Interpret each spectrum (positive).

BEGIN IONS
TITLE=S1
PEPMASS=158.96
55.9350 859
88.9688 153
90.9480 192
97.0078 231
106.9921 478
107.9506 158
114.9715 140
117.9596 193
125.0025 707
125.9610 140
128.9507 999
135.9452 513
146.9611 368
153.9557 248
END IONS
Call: Likely inorganic or metal-containing ion. (p = 0.80). tR 172 s.

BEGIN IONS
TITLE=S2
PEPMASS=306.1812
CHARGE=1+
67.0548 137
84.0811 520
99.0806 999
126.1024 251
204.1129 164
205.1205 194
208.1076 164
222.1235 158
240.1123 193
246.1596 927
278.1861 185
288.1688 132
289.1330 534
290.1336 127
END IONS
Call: Fragments with one fitting formula: 99.0806 C6H11O+, 84.0811 C5H10N+, 67.0548 C5H7+. Commonly read as 84.0811 (lysine or pipecolate immonium), though other structures fit. tR 172 s.

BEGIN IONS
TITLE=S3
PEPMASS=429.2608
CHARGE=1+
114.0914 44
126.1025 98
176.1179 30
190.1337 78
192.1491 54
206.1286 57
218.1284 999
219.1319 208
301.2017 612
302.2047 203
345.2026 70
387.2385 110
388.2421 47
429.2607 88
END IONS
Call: Unassigned. tR 171 s.

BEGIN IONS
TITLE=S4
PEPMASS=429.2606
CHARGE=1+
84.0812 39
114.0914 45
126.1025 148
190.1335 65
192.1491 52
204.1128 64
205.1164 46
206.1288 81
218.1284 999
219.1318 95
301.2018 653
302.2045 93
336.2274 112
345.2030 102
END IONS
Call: Unassigned. tR 170 s.

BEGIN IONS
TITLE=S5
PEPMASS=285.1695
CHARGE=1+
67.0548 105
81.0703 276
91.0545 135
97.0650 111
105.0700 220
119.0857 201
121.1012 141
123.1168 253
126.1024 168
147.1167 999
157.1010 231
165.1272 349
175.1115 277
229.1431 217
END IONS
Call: Fragments with one fitting formula: 147.1167 C11H15+, 123.1168 C9H15+, 121.1012 C9H13+, 119.0857 C9H11+, 105.0700 C8H9+, 97.0650 C6H9O+, 91.0545 C7H7+, 81.0703 C6H9+, 67.0548 C5H7+. tR 175 s.

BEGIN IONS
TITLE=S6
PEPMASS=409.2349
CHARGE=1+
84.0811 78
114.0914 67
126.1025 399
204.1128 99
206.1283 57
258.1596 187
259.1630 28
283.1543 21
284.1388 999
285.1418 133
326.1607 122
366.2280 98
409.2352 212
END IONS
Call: Fragments with one fitting formula: 114.0914 C6H12NO+, 84.0811 C5H10N+. tR 174 s.

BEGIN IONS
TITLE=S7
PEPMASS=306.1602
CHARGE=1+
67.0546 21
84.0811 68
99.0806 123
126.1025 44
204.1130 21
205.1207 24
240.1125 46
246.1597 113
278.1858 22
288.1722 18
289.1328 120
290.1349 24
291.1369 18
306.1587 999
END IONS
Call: Fragments with one fitting formula: 99.0806 C6H11O+, 84.0811 C5H10N+, 67.0546 C5H7+. Commonly read as 84.0811 (lysine or pipecolate immonium), though other structures fit. tR 172 s.

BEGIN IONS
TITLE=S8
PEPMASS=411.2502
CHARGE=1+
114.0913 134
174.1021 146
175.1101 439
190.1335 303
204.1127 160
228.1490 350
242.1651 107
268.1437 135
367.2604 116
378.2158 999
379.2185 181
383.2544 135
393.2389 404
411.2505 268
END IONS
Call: Fragments with one fitting formula: 114.0913 C6H12NO+. tR 167 s.

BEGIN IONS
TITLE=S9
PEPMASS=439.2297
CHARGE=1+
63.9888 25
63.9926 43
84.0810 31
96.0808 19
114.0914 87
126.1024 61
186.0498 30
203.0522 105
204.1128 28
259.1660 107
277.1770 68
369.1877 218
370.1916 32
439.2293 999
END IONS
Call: Fragments with one fitting formula: 114.0914 C6H12NO+, 96.0808 C6H10N+, 84.0810 C5H10N+. tR 167 s.

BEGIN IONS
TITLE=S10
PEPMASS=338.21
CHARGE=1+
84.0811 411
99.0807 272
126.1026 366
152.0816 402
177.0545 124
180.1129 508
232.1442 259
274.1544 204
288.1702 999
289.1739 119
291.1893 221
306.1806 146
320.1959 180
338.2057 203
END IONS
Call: Fragments with one fitting formula: 99.0807 C6H11O+, 84.0811 C5H10N+. Commonly read as 84.0811 (lysine or pipecolate immonium), though other structures fit. tR 175 s.

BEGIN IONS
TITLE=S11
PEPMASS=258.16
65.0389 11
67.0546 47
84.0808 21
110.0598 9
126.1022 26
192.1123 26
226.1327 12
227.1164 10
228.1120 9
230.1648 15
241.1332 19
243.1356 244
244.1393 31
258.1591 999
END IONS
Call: Fragments with one fitting formula: 84.0808 C5H10N+, 67.0546 C5H7+. tR 166 s.

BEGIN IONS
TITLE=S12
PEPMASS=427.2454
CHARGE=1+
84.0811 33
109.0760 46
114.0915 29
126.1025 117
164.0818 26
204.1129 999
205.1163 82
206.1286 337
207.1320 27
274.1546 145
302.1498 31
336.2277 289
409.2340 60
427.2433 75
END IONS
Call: Unassigned. tR 169 s.

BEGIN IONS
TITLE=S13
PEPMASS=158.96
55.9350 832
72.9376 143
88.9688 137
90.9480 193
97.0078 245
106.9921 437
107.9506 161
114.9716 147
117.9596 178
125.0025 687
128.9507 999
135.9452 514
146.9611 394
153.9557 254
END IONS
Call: Likely inorganic or metal-containing ion. (p = 0.80). tR 169 s.

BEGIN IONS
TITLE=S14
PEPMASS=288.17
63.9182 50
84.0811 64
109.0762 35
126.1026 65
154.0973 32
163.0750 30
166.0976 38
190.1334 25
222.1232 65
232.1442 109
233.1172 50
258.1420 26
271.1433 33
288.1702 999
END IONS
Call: Fragments with one fitting formula: 166.0976 C8H12N3O+, 154.0973 C7H12N3O+, 109.0762 C6H9N2+, 84.0811 C5H10N+. Commonly read as 84.0811 (lysine or pipecolate immonium), though other structures fit. tR 168 s.

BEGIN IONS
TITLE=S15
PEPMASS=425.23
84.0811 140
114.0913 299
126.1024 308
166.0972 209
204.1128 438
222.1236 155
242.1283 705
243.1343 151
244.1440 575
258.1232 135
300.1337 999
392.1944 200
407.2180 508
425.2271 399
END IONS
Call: Fragments with one fitting formula: 166.0972 C8H12N3O+, 114.0913 C6H12NO+, 84.0811 C5H10N+. tR 170 s.

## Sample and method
Sample origin: Euphorbiaceae
Instrument: Q-Exactive Plus
Preparation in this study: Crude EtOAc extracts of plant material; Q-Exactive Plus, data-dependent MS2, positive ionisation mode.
Extract: ethyl acetate
Setting: New Caledonia
Material: plant crude extract
Method: Q-Exactive Plus, ddMS2, positive mode
Title: New Caledonian Euphorbiaceae part1
Repository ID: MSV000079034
